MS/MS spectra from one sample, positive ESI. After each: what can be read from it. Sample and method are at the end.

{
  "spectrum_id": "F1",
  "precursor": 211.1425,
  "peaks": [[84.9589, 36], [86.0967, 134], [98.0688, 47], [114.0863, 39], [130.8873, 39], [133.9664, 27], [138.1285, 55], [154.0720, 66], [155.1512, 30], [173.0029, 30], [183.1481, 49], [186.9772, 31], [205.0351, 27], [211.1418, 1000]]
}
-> Composition C11H19N2O2+; not identified further. This scan alone may not settle the call. Eluted at 363 s.

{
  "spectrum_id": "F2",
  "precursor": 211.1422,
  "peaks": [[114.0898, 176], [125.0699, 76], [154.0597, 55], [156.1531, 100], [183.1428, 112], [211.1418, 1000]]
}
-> Composition C11H19N2O2+; not identified further. This scan alone may not settle the call. Eluted at 359 s.

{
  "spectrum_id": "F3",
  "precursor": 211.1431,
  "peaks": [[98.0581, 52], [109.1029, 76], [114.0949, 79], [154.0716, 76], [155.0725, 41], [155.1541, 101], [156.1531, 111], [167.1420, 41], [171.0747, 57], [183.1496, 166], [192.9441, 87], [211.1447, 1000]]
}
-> Tentatively Cyclo(proline-leucine), CC(C)CC1NC(=O)C2CCCN2C1=O or a related isomer (C11H18N2O2, [M+H]+). Eluted at 355 s.

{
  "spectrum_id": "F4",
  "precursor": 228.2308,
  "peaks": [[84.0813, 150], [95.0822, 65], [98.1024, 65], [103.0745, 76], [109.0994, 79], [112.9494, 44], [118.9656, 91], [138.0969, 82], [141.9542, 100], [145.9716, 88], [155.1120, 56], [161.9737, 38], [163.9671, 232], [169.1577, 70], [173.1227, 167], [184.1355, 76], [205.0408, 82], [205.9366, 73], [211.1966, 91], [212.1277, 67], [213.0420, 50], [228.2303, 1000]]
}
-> Tentative composition C14H30NO+. This scan alone may not settle the call. Eluted at 374 s.

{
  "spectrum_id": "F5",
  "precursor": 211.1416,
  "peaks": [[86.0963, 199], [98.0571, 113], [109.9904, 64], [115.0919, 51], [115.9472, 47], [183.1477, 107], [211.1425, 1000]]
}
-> Tentatively Propamocarb, CCCOC(=O)NCCCN(C)C (C9H20N2O2, [M+Na]+). This scan alone may not settle the call. Confidence 0.54. Eluted at 394 s.
Assigned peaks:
  86.0963 = C5H12N+
  98.0571 = C3H9NNaO+
  211.1425 = C9H20N2NaO2+ (precursor)
Ranked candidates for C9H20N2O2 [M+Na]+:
  Propamocarb, CCCOC(=O)NCCCN(C)C 54%
  something else 46%

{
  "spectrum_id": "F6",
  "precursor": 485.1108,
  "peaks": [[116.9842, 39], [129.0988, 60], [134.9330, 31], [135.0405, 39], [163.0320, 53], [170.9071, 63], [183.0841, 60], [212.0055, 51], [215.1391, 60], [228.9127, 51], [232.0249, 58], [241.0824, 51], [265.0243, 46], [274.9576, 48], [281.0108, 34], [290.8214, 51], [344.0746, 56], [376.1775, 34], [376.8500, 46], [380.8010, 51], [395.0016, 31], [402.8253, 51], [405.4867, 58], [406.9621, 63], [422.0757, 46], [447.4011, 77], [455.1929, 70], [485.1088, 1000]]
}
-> Tentative composition C23H21F3N2NaO3S+. This ion alone may not settle the call. Eluted at 357 s.

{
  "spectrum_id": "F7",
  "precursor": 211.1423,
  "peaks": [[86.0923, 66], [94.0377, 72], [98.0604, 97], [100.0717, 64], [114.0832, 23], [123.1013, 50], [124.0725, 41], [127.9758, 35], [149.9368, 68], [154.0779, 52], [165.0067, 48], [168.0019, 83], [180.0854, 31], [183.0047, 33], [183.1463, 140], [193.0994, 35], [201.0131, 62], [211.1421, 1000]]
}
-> Composition C11H19N2O2+; not identified further. This scan alone may not settle the call. Eluted at 363 s.

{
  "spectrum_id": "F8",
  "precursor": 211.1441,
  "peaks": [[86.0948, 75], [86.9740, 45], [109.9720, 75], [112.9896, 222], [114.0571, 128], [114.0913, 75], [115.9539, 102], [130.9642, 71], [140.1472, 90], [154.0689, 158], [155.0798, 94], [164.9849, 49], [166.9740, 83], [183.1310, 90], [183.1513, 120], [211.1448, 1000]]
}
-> Tentative composition C11H19N2O2+. Eluted at 367 s.

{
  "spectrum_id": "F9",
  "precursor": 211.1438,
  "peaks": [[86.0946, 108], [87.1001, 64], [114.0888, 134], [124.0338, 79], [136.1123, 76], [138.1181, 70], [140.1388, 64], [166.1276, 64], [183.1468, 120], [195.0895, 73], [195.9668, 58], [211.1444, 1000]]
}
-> Tentative composition C11H19N2O2+. Eluted at 364 s.

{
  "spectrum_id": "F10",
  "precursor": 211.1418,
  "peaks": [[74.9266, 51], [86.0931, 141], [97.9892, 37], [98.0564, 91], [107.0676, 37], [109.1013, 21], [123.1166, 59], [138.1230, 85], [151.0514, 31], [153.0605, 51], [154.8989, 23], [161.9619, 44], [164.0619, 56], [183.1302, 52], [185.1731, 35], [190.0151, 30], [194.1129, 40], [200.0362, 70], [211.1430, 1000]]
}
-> Unknown. Eluted at 369 s.

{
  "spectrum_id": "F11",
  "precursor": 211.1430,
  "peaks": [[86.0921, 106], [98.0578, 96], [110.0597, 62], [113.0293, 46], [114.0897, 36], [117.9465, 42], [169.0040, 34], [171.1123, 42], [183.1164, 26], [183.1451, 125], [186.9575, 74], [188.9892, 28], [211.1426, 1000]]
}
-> Tentative composition C11H19N2O2+. Eluted at 352 s.

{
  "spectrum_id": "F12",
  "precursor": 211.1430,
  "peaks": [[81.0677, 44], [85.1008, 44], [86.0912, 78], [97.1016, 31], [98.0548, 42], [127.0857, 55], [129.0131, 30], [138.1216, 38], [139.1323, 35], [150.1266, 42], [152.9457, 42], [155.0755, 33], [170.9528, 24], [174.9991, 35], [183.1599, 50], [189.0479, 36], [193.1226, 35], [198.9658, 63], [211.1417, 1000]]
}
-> Composition C11H19N2O2+; not identified further. This scan alone may not settle the call. Eluted at 354 s.

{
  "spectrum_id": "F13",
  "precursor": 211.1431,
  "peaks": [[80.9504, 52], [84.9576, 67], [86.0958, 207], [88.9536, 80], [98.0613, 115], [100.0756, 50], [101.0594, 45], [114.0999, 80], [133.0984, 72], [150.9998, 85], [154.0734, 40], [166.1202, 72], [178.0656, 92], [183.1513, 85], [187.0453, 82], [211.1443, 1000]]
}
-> Composition C11H19N2O2+; not identified further. This scan alone may not settle the call. Eluted at 359 s.

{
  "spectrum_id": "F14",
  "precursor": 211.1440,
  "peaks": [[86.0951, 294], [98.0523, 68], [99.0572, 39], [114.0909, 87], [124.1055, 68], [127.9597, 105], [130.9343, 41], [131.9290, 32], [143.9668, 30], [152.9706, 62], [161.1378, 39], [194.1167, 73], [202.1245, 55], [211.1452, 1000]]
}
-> Likely formula C11H18N2O2 ([M+H]+, ion C11H19N2O2+). Eluted at 365 s.

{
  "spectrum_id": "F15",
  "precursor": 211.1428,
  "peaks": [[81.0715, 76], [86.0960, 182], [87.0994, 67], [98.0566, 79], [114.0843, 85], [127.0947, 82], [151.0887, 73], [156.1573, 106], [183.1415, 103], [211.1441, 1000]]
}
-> Composition C11H19N2O2+; not identified further. This scan alone may not settle the call. Eluted at 354 s.

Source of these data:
Source given for the study: Homo sapiens
MS platform: maXis
Preparation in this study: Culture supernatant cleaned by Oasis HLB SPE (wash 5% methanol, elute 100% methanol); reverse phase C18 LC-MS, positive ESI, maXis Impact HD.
Medium: reinforced clostridial medium
Strain: Propionibacterium acnes HL072PA1
Material: culture supernatant
Extract: SPE, 100% methanol elution
Method: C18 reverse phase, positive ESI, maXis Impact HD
Setting: anaerobic
Title: HMP cultures full set
Tags: bacteria, cultures, gut
MassIVE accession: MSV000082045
